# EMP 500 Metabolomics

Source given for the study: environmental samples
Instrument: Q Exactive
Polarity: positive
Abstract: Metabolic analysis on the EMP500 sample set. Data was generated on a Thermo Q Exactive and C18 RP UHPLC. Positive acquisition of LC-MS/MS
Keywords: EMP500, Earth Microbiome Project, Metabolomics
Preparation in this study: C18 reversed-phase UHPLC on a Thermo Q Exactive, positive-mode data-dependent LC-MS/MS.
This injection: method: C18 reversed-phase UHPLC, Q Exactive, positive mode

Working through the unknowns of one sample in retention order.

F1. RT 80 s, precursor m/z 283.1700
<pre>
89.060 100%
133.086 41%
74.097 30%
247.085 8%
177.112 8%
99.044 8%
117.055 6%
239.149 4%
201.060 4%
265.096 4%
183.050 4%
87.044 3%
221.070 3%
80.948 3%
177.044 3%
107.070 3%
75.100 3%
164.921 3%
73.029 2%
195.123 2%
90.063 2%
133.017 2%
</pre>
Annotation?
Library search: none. No formula scored well. By mass alone: 89.060 C4H9O2+, 74.097 C4H12N+. Possible markers: 89.060 (polyethylene glycol unit).

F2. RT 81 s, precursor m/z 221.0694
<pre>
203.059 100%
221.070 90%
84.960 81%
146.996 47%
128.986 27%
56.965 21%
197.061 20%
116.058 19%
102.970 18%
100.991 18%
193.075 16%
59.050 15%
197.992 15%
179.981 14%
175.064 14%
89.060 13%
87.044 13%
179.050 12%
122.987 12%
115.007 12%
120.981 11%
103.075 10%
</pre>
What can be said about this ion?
Reads as calcium adduct ion (CaC7H17O5+). (p = 0.74)

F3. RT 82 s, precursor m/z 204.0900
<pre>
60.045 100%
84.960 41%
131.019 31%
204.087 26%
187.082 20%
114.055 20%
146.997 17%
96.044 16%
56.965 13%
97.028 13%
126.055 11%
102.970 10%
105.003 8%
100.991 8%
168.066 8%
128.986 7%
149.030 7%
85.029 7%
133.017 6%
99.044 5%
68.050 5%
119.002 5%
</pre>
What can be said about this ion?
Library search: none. No formula scored well. By mass alone: 96.044 C5H6NO+, 68.050 C4H6N+, 60.045 C2H6NO+.

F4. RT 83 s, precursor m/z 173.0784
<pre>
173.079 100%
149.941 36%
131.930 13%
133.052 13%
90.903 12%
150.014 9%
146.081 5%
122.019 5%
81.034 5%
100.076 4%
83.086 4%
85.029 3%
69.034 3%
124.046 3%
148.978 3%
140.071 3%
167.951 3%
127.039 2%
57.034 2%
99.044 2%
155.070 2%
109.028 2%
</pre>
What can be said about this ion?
Ion formula probably C6H14NaO4+.

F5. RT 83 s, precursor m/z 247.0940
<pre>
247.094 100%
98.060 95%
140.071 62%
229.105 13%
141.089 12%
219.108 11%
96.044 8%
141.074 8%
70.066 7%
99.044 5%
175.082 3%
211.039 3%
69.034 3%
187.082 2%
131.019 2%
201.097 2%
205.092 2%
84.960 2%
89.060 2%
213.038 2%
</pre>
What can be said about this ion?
Ion formula probably C9H20KO5+. Another ion of the same compound would help confirm this. Some main peaks are unassigned, so the spectrum may be mixed.

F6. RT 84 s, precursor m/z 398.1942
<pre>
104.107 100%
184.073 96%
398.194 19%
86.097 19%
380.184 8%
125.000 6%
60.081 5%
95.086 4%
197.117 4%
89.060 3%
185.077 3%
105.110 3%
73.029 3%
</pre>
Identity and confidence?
Tentatively the lipid LPC 8:1;O (C16H32NO8P, [M+H]+). (p = 0.53).
Annotated peaks: 60.081 C3H10N+ | 86.097 C5H12N+ | 95.086 C7H11+ | 104.107 C5H14NO+ | 125.000 C2H6O4P+ | 184.073 C5H15NO4P+ | 197.117 C11H17O3+ | 380.184 C16H31NO7P+ loss of H2O | 398.194 C16H33NO8P+ precursor

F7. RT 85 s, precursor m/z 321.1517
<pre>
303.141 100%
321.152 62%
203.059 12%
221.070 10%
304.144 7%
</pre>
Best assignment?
Ion formula probably C12H26NaO8+. This scan alone may not settle the call. (p = 0.83).
Annotated peaks: 303.141 C12H24NaO7+ loss of H2O | 321.152 C12H26NaO8+ precursor

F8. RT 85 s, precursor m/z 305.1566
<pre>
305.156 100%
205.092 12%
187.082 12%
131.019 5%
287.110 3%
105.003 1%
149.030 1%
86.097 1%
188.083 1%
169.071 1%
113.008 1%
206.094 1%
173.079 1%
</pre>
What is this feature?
Ion formula C12H26NaO7+; adduct and structure open. Another ion of the same compound would help confirm this.

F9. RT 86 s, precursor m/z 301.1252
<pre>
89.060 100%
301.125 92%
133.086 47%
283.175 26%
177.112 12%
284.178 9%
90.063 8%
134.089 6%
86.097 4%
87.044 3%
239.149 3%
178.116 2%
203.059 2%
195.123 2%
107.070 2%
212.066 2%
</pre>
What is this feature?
Ion formula probably C12H22NaO7+. Another ion of the same compound would help confirm this. (p = 0.65).
Annotated peaks: 89.060 C4H9O2+ | 177.112 C8H17O4+ loss of C4H5NaO3 | 301.125 C12H22NaO7+ precursor

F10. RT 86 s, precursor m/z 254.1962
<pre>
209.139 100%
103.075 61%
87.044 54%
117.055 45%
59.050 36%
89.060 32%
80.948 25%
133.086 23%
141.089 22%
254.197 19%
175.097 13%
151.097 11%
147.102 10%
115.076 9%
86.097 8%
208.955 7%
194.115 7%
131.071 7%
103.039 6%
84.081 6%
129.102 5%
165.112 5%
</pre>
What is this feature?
C11H28NO5+; most likely C11H24O5 as [M+NH4]+. No structure assigned. This scan alone may not settle the call. (p = 0.70).
Annotated peaks: 59.050 C3H7O+ loss of C8H21NO4 | 87.044 C4H7O2+ loss of C7H21NO3 | 89.060 C4H9O2+ loss of C7H19NO3 | 103.039 C4H7O3+ loss of C7H21NO2 | 103.075 C5H11O2+ loss of C6H17NO3 | 115.076 C6H11O2+ loss of C5H17NO3 | 117.055 C5H9O3+ loss of C6H19NO2 | 131.071 C6H11O3+ loss of C5H17NO2 | 151.097 C6H15O4+ loss of C5H13NO | 165.112 C7H17O4+ loss of C4H11NO | 209.139 C9H21O5+ loss of C2H7N | 254.197 C11H28NO5+ precursor

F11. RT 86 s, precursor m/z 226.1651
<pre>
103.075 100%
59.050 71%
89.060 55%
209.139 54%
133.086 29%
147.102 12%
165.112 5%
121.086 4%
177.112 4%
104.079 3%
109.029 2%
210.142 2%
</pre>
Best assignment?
Tentatively COCCOCCOCCOCCO (C9H20O5, [M+NH4]+). Class: Organooxygen compounds. (p = 0.68).
Candidates for C9H20O5 [M+NH4]+, with the chance of each: 68% COCCOCCOCCOCCO | 32% other
Annotated peaks: 59.050 C3H7O+ loss of C6H17NO4 | 89.060 C4H9O2+ loss of C5H15NO3 | 103.075 C5H11O2+ loss of C4H13NO3 | 121.086 C5H13O3+ loss of C4H11NO2 | 147.102 C7H15O3+ loss of C2H9NO2 | 165.112 C7H17O4+ loss of C2H7NO | 177.112 C8H17O4+ loss of CH7NO | 209.139 C9H21O5+ loss of NH3

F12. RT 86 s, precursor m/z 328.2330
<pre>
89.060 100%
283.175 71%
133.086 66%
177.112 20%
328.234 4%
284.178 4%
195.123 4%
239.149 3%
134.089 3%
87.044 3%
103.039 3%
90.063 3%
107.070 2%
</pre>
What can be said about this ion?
Tentatively CCOCCOCCOCCOCCOCCOCCO (C14H30O7, [M+NH4]+). Class: Organooxygen compounds. (p = 0.63).
Candidates for C14H30O7 [M+NH4]+, with the chance of each: 63% CCOCCOCCOCCOCCOCCOCCO | 37% other
Annotated peaks: 89.060 C4H9O2+ | 177.112 C8H17O4+ loss of C6H17NO3 | 283.175 C12H27O7+ loss of C2H7N | 328.234 C14H34NO7+ precursor

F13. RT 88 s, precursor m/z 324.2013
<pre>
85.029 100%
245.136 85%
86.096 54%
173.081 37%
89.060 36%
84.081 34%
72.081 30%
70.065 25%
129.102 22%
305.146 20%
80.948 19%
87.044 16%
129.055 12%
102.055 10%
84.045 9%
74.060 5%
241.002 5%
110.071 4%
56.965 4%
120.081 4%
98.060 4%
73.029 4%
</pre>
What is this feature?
Ion formula C14H30NO7+; adduct and structure open. This scan alone may not settle the call. (p = 0.97).
Annotated peaks: 73.029 C3H5O2+ | 85.029 C4H5O2+ | 87.044 C4H7O2+ | 89.060 C4H9O2+ | 129.055 C6H9O3+ loss of C8H21NO4 | 173.081 C8H13O4+ loss of C6H17NO3

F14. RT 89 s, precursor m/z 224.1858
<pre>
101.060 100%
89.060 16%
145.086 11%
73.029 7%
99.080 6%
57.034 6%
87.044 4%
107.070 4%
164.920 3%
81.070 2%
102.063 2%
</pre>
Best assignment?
Ion formula probably C10H26NO4+. (p = 0.51).
Annotated peaks: 57.034 C3H5O+ loss of C7H21NO3 | 73.029 C3H5O2+ loss of C7H21NO2 | 87.044 C4H7O2+ loss of C6H19NO2 | 89.060 C4H9O2+ loss of C6H17NO2 | 99.080 C6H11O+ loss of C4H15NO3 | 101.060 C5H9O2+ loss of C5H17NO2

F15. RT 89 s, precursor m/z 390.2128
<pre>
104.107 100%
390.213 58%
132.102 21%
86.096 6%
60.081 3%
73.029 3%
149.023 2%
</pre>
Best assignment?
Ion formula probably C19H28N5O4+. This scan alone may not settle the call. (p = 0.68).
Annotated peaks: 86.096 C5H12N+ | 104.107 C5H14NO+ | 132.102 C6H14NO2+ | 390.213 C19H28N5O4+ precursor
